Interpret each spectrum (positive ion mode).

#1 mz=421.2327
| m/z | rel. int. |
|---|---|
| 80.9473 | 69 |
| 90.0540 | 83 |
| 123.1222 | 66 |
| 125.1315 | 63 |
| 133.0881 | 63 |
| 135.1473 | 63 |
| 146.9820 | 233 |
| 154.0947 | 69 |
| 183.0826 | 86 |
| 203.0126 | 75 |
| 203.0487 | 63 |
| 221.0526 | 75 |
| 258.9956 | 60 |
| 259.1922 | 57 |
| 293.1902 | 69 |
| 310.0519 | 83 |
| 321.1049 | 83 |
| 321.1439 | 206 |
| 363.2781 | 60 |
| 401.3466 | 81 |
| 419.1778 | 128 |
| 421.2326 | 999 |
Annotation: Likely Tri(butoxyethyl)phosphate, CCCCOCCOP(=O)(OCCOCCCC)OCCOCCCC or a close isomer (C18H39O7P, [M+Na]+). Retention time: 6.1 min.

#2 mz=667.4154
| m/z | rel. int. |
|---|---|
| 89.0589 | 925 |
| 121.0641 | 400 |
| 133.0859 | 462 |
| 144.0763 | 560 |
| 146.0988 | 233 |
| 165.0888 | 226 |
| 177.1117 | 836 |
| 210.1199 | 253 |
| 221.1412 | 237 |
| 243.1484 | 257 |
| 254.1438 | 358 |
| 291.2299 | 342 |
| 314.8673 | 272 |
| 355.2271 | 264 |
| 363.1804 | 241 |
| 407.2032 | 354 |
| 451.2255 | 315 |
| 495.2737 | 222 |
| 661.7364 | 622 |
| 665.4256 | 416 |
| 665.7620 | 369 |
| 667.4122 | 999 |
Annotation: Fragments with one fitting formula: 133.0859 C6H13O3+, 89.0589 C4H9O2+. Possible markers: 133.0859 (polyethylene glycol unit), 89.0589 (polyethylene glycol unit). Retention time: 6.1 min.

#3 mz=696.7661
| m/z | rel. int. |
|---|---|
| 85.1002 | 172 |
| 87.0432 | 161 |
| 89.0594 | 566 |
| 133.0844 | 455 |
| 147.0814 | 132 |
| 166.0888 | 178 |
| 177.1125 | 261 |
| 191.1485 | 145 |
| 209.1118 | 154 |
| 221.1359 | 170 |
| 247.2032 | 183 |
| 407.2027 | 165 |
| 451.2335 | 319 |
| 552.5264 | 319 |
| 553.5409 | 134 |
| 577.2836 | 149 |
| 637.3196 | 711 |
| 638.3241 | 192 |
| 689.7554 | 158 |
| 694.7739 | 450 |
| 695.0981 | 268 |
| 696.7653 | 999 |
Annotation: Fragments with one fitting formula: 89.0594 C4H9O2+, 87.0432 C4H7O2+, 85.1002 C6H13+. Possible markers: 89.0594 (polyethylene glycol unit). Retention time: 6.1 min.

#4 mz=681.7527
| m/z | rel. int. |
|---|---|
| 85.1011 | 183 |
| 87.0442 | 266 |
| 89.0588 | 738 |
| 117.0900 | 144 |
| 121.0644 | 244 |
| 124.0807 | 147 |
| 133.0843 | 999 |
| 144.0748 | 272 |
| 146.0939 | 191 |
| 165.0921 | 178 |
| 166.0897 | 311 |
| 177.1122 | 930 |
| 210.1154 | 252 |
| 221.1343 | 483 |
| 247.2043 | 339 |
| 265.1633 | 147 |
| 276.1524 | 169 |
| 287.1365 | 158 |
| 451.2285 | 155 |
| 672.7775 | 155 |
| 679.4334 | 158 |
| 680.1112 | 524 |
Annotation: Fragments with one fitting formula: 89.0588 C4H9O2+, 87.0442 C4H7O2+, 85.1011 C6H13+. Possible markers: 89.0588 (polyethylene glycol unit). Retention time: 6.1 min.

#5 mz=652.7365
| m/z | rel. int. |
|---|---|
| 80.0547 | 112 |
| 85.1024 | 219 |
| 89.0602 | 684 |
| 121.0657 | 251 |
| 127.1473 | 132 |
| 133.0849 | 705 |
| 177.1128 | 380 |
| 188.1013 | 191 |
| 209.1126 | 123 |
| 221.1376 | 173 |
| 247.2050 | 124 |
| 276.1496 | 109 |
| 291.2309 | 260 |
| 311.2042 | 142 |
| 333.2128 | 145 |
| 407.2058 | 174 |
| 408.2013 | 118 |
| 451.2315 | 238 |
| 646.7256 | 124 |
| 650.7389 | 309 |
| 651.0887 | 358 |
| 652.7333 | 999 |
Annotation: Fragments with one fitting formula: 127.1473 C9H19+, 89.0602 C4H9O2+. Possible markers: 89.0602 (polyethylene glycol unit). Retention time: 6.1 min.

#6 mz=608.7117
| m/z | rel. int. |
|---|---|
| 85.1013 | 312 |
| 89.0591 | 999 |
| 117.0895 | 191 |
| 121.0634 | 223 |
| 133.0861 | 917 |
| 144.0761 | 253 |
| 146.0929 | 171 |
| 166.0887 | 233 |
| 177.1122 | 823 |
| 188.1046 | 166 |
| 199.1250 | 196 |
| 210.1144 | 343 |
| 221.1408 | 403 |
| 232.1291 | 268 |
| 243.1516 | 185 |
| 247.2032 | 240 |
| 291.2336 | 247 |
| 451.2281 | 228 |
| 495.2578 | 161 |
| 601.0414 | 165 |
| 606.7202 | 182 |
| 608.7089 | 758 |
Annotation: Fragments with one fitting formula: 144.0761 C5H10N3O2+, 133.0861 C6H13O3+, 89.0591 C4H9O2+, 85.1013 C6H13+. Possible markers: 133.0861 (polyethylene glycol unit), 89.0591 (polyethylene glycol unit). Retention time: 6.1 min.

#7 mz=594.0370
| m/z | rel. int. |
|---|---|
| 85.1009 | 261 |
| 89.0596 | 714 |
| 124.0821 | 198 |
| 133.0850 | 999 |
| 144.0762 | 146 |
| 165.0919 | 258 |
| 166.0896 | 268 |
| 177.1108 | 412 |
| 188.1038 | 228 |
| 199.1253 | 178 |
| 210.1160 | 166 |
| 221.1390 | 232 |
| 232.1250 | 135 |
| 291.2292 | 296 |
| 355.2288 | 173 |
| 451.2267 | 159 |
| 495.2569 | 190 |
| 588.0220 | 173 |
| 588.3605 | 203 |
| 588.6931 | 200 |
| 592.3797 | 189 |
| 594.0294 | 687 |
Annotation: Fragments with one fitting formula: 144.0762 C5H10N3O2+, 89.0596 C4H9O2+, 85.1009 C6H13+. Possible markers: 89.0596 (polyethylene glycol unit). Retention time: 6.1 min.

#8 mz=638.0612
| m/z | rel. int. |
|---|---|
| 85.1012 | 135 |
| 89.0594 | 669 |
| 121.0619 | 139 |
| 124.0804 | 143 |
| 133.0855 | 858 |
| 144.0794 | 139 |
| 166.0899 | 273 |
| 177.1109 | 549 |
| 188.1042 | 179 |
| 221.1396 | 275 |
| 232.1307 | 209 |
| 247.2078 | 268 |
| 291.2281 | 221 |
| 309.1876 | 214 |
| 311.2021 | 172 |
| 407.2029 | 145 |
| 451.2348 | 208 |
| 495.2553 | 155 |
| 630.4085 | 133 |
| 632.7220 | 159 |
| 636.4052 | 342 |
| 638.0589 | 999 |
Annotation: Fragments with one fitting formula: 89.0594 C4H9O2+, 85.1012 C6H13+. Possible markers: 89.0594 (polyethylene glycol unit). Retention time: 6.1 min.

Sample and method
Sample origin: Homo sapiens
MS platform: maXis impact HD
Study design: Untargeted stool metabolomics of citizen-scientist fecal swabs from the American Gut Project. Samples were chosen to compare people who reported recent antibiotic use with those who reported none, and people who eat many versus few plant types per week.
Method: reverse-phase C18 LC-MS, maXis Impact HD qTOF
Material: stool (fecal swab)
Extract: 90% ethanol-water
Study: American Gut Phase 1 - Metabolomics
Keywords: human, stool, fecal, metabolome
MassIVE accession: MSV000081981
